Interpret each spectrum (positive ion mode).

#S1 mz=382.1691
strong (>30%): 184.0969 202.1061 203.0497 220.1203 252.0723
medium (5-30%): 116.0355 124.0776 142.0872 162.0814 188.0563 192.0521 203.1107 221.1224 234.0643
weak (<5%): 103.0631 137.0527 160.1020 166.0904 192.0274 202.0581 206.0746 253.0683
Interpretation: Ion formula probably C15H28NO10+. This ion alone may not settle the call. Retention 0.8 min.
Peaks: 184.0969 = C9H14NO3+; 188.0563 = C7H10NO5+; 202.1061 = C9H16NO4+; 252.0723 = C8H14NO8+

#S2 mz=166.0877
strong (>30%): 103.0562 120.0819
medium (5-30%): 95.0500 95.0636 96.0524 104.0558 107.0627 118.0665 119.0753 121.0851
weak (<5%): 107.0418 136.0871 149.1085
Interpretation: Losses from the precursor: CH2O2 to 120.0819. By mass alone: 95.0500 C6H7O+. Retention 1.1 min.

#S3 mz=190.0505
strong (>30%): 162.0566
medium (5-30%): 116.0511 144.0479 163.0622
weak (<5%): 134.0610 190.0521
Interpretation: Losses from the precursor: CO to 162.0566, C2H2O3 to 116.0511. Retention 1.1 min.

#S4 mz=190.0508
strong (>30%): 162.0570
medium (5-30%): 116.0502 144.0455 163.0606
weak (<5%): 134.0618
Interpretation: Ion formula probably C10H8NO3+. A better scan would help confirm this. Retention 1.5 min.

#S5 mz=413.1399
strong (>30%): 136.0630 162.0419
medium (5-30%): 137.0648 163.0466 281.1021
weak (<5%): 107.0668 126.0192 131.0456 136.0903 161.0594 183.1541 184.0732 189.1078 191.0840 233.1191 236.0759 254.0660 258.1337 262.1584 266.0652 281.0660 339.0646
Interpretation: Likely N6-Threonylcarbamoyladenosine, CC(O)C(NC(=O)Nc1ncnc2c1ncn2C1OC(CO)C(O)C1O)C(=O)O (C15H20N6O8, [M+H]+). Retention 2.3 min.
Chance of each structure for C15H20N6O8 [M+H]+: N6-Threonylcarbamoyladenosine, CC(O)C(NC(=O)Nc1ncnc2c1ncn2C1OC(CO)C(O)C1O)C(=O)O, p=0.72; none of these, p=0.28
Peaks: 136.0630 = C7H8N2O+•; 161.0594 = C10H9O2+; 162.0419 = C8H6N2O2+•

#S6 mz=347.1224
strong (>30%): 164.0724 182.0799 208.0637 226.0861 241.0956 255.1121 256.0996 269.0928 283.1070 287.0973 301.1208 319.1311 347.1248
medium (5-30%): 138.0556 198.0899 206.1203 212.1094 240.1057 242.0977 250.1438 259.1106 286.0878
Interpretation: Ion C17H19N2O6+, likely [M+H]+ of C17H18N2O6; structure open. Retention 2.7 min.
Peaks: 138.0556 = C7H8NO2+; 182.0799 = C9H12NO3+; 198.0899 = C13H12NO+; 208.0637 = C13H8N2O+•; 226.0861 = C14H12NO2+; 241.0956 = C14H13N2O2+; 255.1121 = C15H15N2O2+; 269.0928 = C15H13N2O3+; 283.1070 = C16H15N2O3+; 347.1248 = C17H19N2O6+ (precursor)

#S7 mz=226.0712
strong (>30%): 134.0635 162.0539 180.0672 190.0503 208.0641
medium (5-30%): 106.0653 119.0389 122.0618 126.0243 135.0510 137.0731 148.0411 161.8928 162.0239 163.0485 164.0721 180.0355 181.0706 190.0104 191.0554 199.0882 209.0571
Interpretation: The ion is C10H12NO5+. A better scan would help confirm this. Retention 2.7 min.

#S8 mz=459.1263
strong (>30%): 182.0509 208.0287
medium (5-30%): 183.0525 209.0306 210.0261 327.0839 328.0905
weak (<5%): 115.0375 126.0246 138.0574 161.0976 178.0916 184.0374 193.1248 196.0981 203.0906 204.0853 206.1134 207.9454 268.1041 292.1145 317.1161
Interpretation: Likely CSc1nc(NC(=O)NC(C(=O)O)C(C)O)c2ncn(C3OC(CO)C(O)C3O)c2n1 (C16H22N6O8S, [M+H]+). Retention 2.8 min.
Chance of each structure for C16H22N6O8S [M+H]+: CSc1nc(NC(=O)NC(C(=O)O)C(C)O)c2ncn(C3OC(CO)C(O)C3O)c2n1, p=0.71; none of these, p=0.29
Peaks: 208.0287 = C7H6N5OS+; 210.0261 = C6H4N5O4+

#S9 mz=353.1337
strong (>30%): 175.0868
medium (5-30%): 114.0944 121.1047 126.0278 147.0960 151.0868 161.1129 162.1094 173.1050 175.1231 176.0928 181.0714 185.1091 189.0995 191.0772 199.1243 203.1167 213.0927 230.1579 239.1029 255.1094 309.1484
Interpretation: Ion C16H21N2O7+, likely [M+H]+ of C16H20N2O7; structure open. Retention 2.9 min.
Chance of each structure for C16H20N2O7 [M+H]+: Cc1cc2nc(C(=O)O)c(=O)n(CC(O)C(O)C(O)CO)c2cc1C, p=0.44; none of these, p=0.56
Peaks: 151.0868 = C8H11N2O+; 175.0868 = C10H11N2O+; 175.1231 = C11H15N2+; 181.0714 = C6H13O6+; 203.1167 = C12H15N2O+; 239.1029 = C11H15N2O4+

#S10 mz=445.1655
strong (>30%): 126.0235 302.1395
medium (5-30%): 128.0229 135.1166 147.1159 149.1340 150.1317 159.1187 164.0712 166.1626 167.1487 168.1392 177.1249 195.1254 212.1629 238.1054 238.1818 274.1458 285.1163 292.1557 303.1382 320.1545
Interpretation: Ion C16H33N2O8S2+, likely [M+H]+ of C16H32N2O8S2; structure open. Likely class: Fatty Acyls. A better scan would help confirm this. Retention 2.9 min.
Chance of each structure for C16H32N2O8S2 [M+H]+: O=C(CCCCCCCCCCC(=O)NCCS(=O)(=O)O)NCCS(=O)(=O)O (in silico), p=0.16; none of these, p=0.84
Peaks: 126.0235 = C5H6N2S+•; 135.1166 = C10H15+; 147.1159 = C11H15+; 164.0712 = C9H10NO2+; 195.1254 = C11H17NO2+•; 212.1629 = C12H22NO2+; 274.1458 = C13H24NO3S+; 285.1163 = C14H21O4S+; 292.1557 = C13H26NO4S+; 302.1395 = C14H24NO4S+; 303.1382 = C13H23N2O4S+

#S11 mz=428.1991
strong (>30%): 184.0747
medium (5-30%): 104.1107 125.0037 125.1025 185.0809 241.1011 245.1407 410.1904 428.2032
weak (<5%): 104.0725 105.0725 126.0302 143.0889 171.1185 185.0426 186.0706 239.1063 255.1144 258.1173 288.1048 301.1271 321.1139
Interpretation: Tentative formulas, best first: C23H30N3O3S+ 0.43. Retention 2.9 min.

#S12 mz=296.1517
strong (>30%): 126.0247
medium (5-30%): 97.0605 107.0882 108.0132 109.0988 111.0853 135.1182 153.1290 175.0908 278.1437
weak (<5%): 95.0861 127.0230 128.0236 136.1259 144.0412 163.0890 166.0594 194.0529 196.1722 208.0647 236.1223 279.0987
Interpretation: Ion formula probably C12H26NO5S+. Some main peaks are unassigned, so the spectrum may be mixed. Retention 3.0 min.

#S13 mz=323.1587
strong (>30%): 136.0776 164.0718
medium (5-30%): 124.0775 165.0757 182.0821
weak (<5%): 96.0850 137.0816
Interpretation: The ion is C16H23N2O5+. A better scan would help confirm this. Retention 3.0 min.

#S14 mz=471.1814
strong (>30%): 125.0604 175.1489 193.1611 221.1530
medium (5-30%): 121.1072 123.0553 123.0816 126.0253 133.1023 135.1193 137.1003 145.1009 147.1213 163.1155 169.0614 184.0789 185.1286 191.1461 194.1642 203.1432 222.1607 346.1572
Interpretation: By mass alone: 145.1009 C11H13+, 125.0604 C7H9O2+. Retention 3.1 min.

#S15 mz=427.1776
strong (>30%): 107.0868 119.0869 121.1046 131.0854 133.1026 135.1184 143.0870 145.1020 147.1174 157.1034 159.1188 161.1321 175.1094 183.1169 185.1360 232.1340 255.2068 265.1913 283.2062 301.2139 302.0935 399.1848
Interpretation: Ion formula probably C21H31O7S+. Retention 3.1 min.

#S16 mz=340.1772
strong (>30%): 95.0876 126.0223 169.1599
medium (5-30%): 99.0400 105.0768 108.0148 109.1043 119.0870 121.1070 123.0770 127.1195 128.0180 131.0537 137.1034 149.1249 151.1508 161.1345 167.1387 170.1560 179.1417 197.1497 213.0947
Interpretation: Ion formula probably C14H30NO6S+. Retention 3.3 min.

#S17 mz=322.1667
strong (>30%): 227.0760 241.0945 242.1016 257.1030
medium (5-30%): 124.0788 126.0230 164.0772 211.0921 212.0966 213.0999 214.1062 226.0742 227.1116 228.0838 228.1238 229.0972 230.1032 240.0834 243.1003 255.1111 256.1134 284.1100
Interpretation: Ion formula probably C14H28NO5S+. This ion alone may not settle the call. Some main peaks are unassigned, so the spectrum may be mixed. Retention 3.3 min.

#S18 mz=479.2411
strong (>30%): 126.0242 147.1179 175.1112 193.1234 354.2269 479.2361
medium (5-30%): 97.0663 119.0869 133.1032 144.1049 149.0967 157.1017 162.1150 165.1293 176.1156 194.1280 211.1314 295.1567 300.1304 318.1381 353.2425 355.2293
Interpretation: By mass alone: 157.1017 C12H13+, 149.0967 C10H13O+. Retention 3.3 min.

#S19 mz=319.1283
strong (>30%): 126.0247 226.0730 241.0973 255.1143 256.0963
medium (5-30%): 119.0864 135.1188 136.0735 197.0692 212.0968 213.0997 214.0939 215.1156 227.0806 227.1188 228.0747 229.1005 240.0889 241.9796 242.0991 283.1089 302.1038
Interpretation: Ion C16H19N2O5+, likely [M+H]+ of C16H18N2O5; structure open. Retention 3.4 min.
Chance of each structure for C16H18N2O5 [M+H]+: C=CC1=C(C)C(O)(C=C2NC(=O)C(CCC(=O)O)=C2C)NC1=O, p=0.09; C=CC1=C(C)C(=O)NC1(O)C=C1NC(=O)C(CCC(=O)O)=C1C, p=0.08; C=CC1=C(C)C(=O)NC1=CC1(O)NC(=O)C(CCC(=O)O)=C1C, p=0.05; none of these, p=0.78
Peaks: 119.0864 = C9H11+; 197.0692 = C12H9N2O+; 213.0997 = C10H15NO4+•; 226.0730 = C13H10N2O2+•; 227.0806 = C13H11N2O2+; 227.1188 = C14H15N2O+; 240.0889 = C14H12N2O2+•; 241.0973 = C14H13N2O2+; 256.0963 = C15H14NO3+; 283.1089 = C16H15N2O3+; 302.1038 = C16H16NO5+

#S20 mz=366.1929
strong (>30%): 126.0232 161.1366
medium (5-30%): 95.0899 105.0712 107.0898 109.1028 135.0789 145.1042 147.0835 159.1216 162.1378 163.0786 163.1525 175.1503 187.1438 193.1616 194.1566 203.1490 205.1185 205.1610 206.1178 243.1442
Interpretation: Ion formula probably C16H32NO6S+. A better scan would help confirm this. Retention 3.4 min.

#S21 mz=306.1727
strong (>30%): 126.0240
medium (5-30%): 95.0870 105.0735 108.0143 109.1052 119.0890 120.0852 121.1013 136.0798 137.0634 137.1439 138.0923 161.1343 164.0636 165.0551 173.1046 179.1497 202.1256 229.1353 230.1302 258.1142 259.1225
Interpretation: The ion is C14H28NO4S+. Some main peaks are unassigned, so the spectrum may be mixed. Retention 3.4 min.

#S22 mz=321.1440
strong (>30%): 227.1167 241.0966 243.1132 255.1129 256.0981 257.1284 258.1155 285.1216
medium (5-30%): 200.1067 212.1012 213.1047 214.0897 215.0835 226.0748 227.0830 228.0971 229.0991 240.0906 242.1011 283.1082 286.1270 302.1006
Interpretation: Ion C16H21N2O5+, likely [M+H]+ of C16H20N2O5; structure open. Retention 3.4 min.
Chance of each structure for C16H20N2O5 [M+H]+: Cc1ncc(CO)c(Cc2nc(C)c(O)c(CO)c2CO)c1O, p=0.35; Cc1ncc(CO)c(C(CO)c2[nH]cc(C)c(=O)c2CO)c1O, p=0.10; Cc1ncc(CO)c(CO)c1Oc1c(C)ncc(CO)c1CO, p=0.09; Cc1ncc(Cc2nc(C)c(O)c(CO)c2CO)c(CO)c1O, p=0.06; none of these, p=0.40
Peaks: 200.1067 = C13H14NO+; 226.0748 = C13H10N2O2+•; 227.1167 = C14H15N2O+; 240.0906 = C14H12N2O2+•; 241.0966 = C14H13N2O2+; 243.1132 = C14H15N2O2+; 255.1129 = C15H15N2O2+; 256.0981 = C15H14NO3+; 257.1284 = C15H17N2O2+; 285.1216 = C16H17N2O3+

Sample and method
Source given for the study: animalia
Acquired on: maXis
Preparation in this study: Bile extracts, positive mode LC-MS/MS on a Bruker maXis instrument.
Material: bile
Method: positive mode LC-MS/MS, maXis
Title: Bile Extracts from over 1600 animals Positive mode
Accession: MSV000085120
